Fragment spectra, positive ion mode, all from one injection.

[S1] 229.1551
57.0702|2 "C4H9+ (C7H12N2O3 lost)";58.0655|3 "C3H8N+ (C8H13NO3 lost)";60.0811|4 "C3H10N+ (C8H11NO3 lost)";67.0542|1 "C5H7+ (C6H14N2O3 lost)";70.0654|17 "C4H8N+ (C7H13NO3 lost)";72.0813|1 "C4H10N+ (C7H11NO3 lost)";82.0654|2 "C5H8N+ (C6H13NO3 lost)";99.0080|8 "C4H3O3+ (C7H18N2 lost)";114.0551|3 "C5H8NO2+ (C6H13NO lost)";114.0664|2;114.0917|1 "C6H12NO+ (C5H9NO2 lost)";115.0699|2;116.0712|2 "C5H10NO2+ (C6H11NO lost)";117.0184|2;124.0760|3 "C7H10NO+ (C4H11NO2 lost)";142.0868|23 "C7H12NO2+ (C4H9NO lost)";170.0817|1 "C8H12NO3+ (C3H9N lost)";229.1554|100 "precursor"
-> [M]+ of C11H21N2O3; best candidate, uncertain: Tmap, CC(C(=O)N1CCCC1C(=O)[O-])[N+](C)(C)C. Class: Carboxylic acids and derivatives. tR 262 s. CE 40.
Candidates for C11H20N2O3 [M]+, with the chance of each: 0.67 Tmap, CC(C(=O)N1CCCC1C(=O)[O-])[N+](C)(C)C; 0.33 none of these

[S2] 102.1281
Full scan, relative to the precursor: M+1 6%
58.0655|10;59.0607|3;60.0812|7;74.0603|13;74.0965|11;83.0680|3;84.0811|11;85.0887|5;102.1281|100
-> Composition C6H16N+; not identified further. tR 263 s. CE 40.

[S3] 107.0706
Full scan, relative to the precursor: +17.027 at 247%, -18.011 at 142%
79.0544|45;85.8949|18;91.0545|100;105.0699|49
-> Ion C4H11O3+, likely [M+H]+ of C4H10O3; structure open. tR 260 s. CE 40.

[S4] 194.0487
56.0499|4 "C3H6N+ (C3H6O4S lost)";71.0732|16;72.0810|100 "C4H10N+ (C2H2O4S lost)";88.0396|20 "C3H6NO2+ (C3H6O2S lost)";91.0544|4;123.0114|47 "C3H7O3S+ (C3H5NO lost)";130.0501|11 "C5H8NO3+ (CH4OS lost)";135.0446|9;147.0804|7
-> Tentative composition C6H12NO4S+. The spectrum may be mixed. tR 261 s. CE 40.

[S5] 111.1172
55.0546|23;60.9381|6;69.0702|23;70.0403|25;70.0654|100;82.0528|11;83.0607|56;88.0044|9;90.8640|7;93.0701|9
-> By mass alone: 69.0702 C5H9+, 55.0546 C4H7+. No formula scored well. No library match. The spectrum may be mixed. tR 264 s. CE 40.

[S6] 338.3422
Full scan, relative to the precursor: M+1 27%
55.0546|14 "C4H7+";57.0703|20 "C4H9+";67.0544|7 "C5H7+";69.0701|31 "C5H9+";71.0858|15 "C5H11+";81.0700|15 "C6H9+";83.0857|26 "C6H11+";93.0701|7 "C7H9+";95.0859|14 "C7H11+";97.1014|21 "C7H13+";109.1014|8 "C8H13+";111.1172|10 "C8H15+";114.0920|9 "C6H12NO+";121.1015|11 "C9H13+";135.1174|11 "C10H15+";303.3059|13 "C22H39+ (H2O + NH3 lost)";321.3161|22 "C22H41O+ (NH3 lost)";338.3423|100 "precursor"
-> Ion C22H44NO+, likely [M+H]+ of C22H43NO; structure open. Class: Fatty Acyls. tR 261 s. CE 40.

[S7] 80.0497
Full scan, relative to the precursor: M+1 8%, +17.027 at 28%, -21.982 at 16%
53.0390|2 "C4H5+ (HCN lost)";66.0684|1;80.0497|100 "precursor"
-> Composition C5H6N+; not identified further. A better scan would help confirm this. tR 260 s. CE 40.

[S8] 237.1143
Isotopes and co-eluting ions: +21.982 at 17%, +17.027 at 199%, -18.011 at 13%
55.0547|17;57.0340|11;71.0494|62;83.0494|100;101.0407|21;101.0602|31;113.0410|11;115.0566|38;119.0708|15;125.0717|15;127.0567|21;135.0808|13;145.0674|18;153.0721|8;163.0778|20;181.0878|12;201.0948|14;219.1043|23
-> Neutral losses: H2O to 219.1043. By mass alone: 135.0808 C9H11O+, 119.0708 C5H11O3+, 101.0602 C5H9O2+, 83.0494 C5H7O+, 71.0494 C4H7O+, 57.0340 C3H5O+, 55.0547 C4H7+. No formula scored well. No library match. tR 260 s. CE 40.

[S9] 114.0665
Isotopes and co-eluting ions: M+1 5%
53.9533|4;86.0714|16 "C3H8N3+ (CO lost)";114.0665|100 "precursor"
-> Ion C4H8N3O+, likely [M+H]+ of C4H7N3O; structure open. A better scan would help confirm this. tR 261 s. CE 40.
Candidates for C4H7N3O [M+H]+, with the chance of each: 0.16 Creatinine, CN1CC(=O)NC1=N; 0.84 none of these

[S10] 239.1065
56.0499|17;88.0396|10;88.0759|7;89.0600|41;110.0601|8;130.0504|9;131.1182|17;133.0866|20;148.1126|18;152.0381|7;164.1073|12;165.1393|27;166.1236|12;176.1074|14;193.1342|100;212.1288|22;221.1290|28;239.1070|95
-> Composition C8H19N2O4S+; not identified further. The spectrum may be mixed. tR 263 s. CE 40.

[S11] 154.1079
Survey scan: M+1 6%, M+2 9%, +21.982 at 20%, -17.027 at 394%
55.0548|11 "C4H7+ (CH9NO4 lost)";67.0546|9;71.0494|72 "C4H7O+ (CH9NO3 lost)";83.0492|25 "C5H7O+ (H9NO3 lost)";89.0602|10 "C4H9O2+ (CH7NO2 lost)";95.0611|9;101.0603|11 "C5H9O2+ (2 H2O + NH3 lost)";108.0809|9;109.1021|8;111.0672|10;112.0508|32;114.0666|21;119.0707|100 "C5H11O3+ (H2O + NH3 lost)";126.0559|6;126.0919|12;136.0401|10;137.0461|31;137.0813|54 "C5H13O4+ (NH3 lost)"
-> Likely Pentaerythritol, OCC(CO)(CO)CO (C5H12O4, [M+NH4]+). Class: Organooxygen compounds. tR 259 s. CE 40.
Candidates for C5H12O4 [M+NH4]+, with the chance of each: 0.70 Pentaerythritol, OCC(CO)(CO)CO; 0.03 2-Methylerythritol, CC(O)(CO)C(O)CO; 0.27 none of these

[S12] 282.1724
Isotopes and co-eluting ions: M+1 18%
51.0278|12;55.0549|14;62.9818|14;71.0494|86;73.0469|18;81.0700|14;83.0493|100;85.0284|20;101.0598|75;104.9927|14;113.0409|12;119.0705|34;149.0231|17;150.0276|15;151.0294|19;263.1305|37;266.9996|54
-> By mass alone: 119.0705 C5H11O3+, 81.0700 C6H9+, 71.0494 C4H7O+, 55.0549 C4H7+. No formula scored well. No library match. tR 260 s. CE 40.

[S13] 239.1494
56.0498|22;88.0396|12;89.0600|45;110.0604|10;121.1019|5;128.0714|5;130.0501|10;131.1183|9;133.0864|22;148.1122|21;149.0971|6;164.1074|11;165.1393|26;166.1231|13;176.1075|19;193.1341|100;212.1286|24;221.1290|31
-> By mass alone: 166.1231 C10H16NO+, 165.1393 C10H17N2+, 164.1074 C10H14NO+, 133.0864 C6H13O3+, 131.1183 C6H15N2O+, 128.0714 C6H10NO2+, 110.0604 C6H8NO+, 89.0600 C4H9O2+, 88.0396 C3H6NO2+, 56.0498 C3H6N+. Often a marker: 133.0864 (polyethylene glycol unit), 89.0600 (polyethylene glycol unit); isomers are possible. No formula scored well. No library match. The spectrum may be mixed. tR 260 s. CE 40.

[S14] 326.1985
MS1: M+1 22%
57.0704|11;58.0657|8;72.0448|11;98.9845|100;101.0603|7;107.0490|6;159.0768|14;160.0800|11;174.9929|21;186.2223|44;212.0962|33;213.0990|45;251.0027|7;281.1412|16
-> Neutral losses: C2H7N to 281.1412. By mass alone: 101.0603 C5H9O2+, 72.0448 C3H6NO+, 58.0657 C3H8N+, 57.0704 C4H9+. No formula scored well. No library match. tR 259 s. CE 40.

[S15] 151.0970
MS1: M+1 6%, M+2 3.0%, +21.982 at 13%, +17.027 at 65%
89.0600|100 "C4H9O2+ (C2H6O2 lost)";93.0701|6;105.0705|4;107.0855|4
-> [M+H]+ of C6H14O4; a weak lead is Triethylene glycol, OCCOCCOCCO or something close to it. Class: Organooxygen compounds. tR 260 s. CE 40.
Candidates for C6H14O4 [M+H]+, with the chance of each: 0.45 Triethylene glycol, OCCOCCOCCO; 0.55 none of these

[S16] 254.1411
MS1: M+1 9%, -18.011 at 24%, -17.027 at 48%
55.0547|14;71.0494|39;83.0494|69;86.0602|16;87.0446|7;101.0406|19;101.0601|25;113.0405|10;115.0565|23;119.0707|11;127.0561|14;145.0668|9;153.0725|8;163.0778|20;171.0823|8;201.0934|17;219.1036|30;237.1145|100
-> Neutral losses: NH3 to 237.1145, H2O + NH3 to 219.1036, C3H9NO2 to 163.0778. By mass alone: 119.0707 C5H11O3+, 101.0601 C5H9O2+, 87.0446 C4H7O2+, 55.0547 C4H7+. No formula scored well. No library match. tR 259 s. CE 40.

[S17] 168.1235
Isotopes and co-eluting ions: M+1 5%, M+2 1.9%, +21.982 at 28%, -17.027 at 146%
89.0600|100 "C4H9O2+ (C2H9NO2 lost)";98.0604|6;107.0708|6 "C4H11O3+ (C2H7NO lost)";123.0118|9;133.0865|8 "C6H13O3+ (H2O + NH3 lost)";150.0556|6;151.0970|48 "C6H15O4+ (NH3 lost)"
-> [M+NH4]+ of C6H14O4; a weak lead is Triethylene glycol, OCCOCCOCCO or something close to it. Class: Organooxygen compounds. tR 261 s. CE 40.
Candidates for C6H14O4 [M+NH4]+, with the chance of each: 0.48 Triethylene glycol, OCCOCCOCCO; 0.52 none of these

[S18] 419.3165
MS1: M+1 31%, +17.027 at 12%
51.9643|6;57.0704|34 "C4H9+";71.0858|88 "C5H11+";85.1015|54 "C6H13+";106.1170|8;149.0240|100 "C8H5O3+";304.2075|11;304.2440|8;304.7342|7;349.1627|8
-> Ion C26H43O4+, likely [M+H]+ of C26H42O4; structure open. Class: Benzene and substituted derivatives. tR 263 s. CE 40.
Candidates for C26H42O4 [M+H]+, with the chance of each: 0.30 Diisononyl phthalate, CC(C)CCCCCCOC(=O)c1ccccc1C(=O)OCCCCCCC(C)C; 0.05 Bis(3,5,5-trimethylhexyl) phthalate, CC(CCOC(=O)c1ccccc1C(=O)OCCC(C)CC(C)(C)C)CC(C)(C)C; 0.03 bis(2,4-dimethylheptyl) benzene-1,2-dicarboxylate, CCCC(C)CC(C)COC(=O)c1ccccc1C(=O)OCC(C)CC(C)CCC; 0.62 none of these

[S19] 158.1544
57.0703|9 "C4H9+ (C5H11NO lost)";58.0655|9 "C3H8N+ (C6H12O lost)";70.0654|8 "C4H8N+ (C5H12O lost)";72.0445|4 "C3H6NO+ (C6H14 lost)";72.0810|11 "C4H10N+ (C5H10O lost)";75.9357|8;95.0859|3 "C7H11+ (C2H9NO lost)";98.0605|13;98.0969|7 "C6H12N+ (C3H8O lost)";102.0918|27 "C5H12NO+ (C4H8 lost)";112.0760|10;112.1126|8 "C7H14N+ (C2H6O lost)";114.0919|16 "C6H12NO+ (C3H8 lost)";114.1114|6;116.0708|9;116.9623|12;134.9735|5;158.1543|100 "precursor"
-> Ion C9H20NO+, likely [M+H]+ of C9H19NO; structure open. The spectrum may be mixed. tR 259 s. CE 40.

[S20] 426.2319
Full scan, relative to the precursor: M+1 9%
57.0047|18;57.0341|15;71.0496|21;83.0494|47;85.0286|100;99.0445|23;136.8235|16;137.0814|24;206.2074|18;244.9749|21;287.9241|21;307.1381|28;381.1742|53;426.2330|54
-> Neutral losses: C2H7N to 381.1742. Formula candidates: C22H36NO5S+ (69% of fragment height). If C22H36NO5S+: fragment formulas: 381.1742 C20H29O5S+, 307.1381 C17H23O3S+, 137.0814 C5H13O4+, 99.0445 C5H7O2+, 85.0286 C4H5O2+, 83.0494 C5H7O+, 71.0496 C4H7O+, 57.0341 C3H5O+. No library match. tR 264 s. CE 40.

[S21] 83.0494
53.0144|3;55.0546|57 "C4H7+ (CO lost)";83.0494|100 "precursor"
-> Ion C5H7O+, likely [M+H-H2O]+ of C5H8O2; structure open. A better scan would help confirm this. The spectrum may be mixed. tR 263 s. CE 40.
Candidates for C5H8O2 [M+H-H2O]+, with the chance of each: 0.12 3,3-Dimethylacrylic acid, CC(C)=CC(=O)O; 0.04 Tiglic acid, CC=C(C)C(=O)O; 0.84 none of these

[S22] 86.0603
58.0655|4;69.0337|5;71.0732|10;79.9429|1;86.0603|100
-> Ion C4H8NO+, likely [M+H]+ of C4H7NO; structure open. tR 261 s. CE 40.

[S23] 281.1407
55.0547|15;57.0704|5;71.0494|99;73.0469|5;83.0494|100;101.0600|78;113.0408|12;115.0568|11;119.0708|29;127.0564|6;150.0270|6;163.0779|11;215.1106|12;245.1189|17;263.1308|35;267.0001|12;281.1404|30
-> Neutral losses: H2O to 263.1308. By mass alone: 119.0708 C5H11O3+, 101.0600 C5H9O2+, 83.0494 C5H7O+, 71.0494 C4H7O+, 55.0547 C4H7+. No formula scored well. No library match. The spectrum may be mixed. tR 263 s. CE 40.

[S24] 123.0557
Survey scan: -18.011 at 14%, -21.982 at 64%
67.0545|3 "C5H7+ (CN2O lost)";80.0496|17 "C5H6N+ (HNCO lost)";81.0701|10;95.0855|5;96.0446|4 "C5H6NO+ (HCN lost)";118.9757|3;123.0556|100 "precursor"
-> [M+H]+ of C6H6N2O; best candidate, uncertain: Nicotinamide, NC(=O)c1cccnc1. Class: Pyridines and derivatives. tR 260 s. CE 40.
Candidates for C6H6N2O [M+H]+, with the chance of each: 0.67 Nicotinamide, NC(=O)c1cccnc1; 0.18 Isonicotinamide, NC(=O)c1ccncc1; 0.15 none of these

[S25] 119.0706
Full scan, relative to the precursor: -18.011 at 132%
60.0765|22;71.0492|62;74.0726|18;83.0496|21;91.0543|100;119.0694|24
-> Tentative composition C5H11O3+. Possibly formed in the source. tR 261 s. CE 40.

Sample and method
Instrument: Thermo Q Exactive HF-X Orbitrap
Study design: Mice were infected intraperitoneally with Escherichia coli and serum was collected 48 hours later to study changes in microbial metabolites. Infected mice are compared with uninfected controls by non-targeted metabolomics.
Method: positive ion data-dependent MS/MS
Run type: pooled QC
This injection: chromatography: HILIC; SeQuant ZIC- pHILIC (150 x 2.1mm,5um); material: Blood (serum)
Project: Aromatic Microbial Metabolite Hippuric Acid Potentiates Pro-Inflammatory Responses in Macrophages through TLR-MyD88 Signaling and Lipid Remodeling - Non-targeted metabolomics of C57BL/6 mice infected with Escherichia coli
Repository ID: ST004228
